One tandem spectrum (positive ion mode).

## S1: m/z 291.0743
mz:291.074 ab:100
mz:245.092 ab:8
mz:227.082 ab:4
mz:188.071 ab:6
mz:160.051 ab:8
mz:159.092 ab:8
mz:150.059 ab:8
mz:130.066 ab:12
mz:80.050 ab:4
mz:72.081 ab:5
Ion formula C15H12N2NaO3+; adduct and structure open. This ion alone may not settle the call. RT = 2.8 min
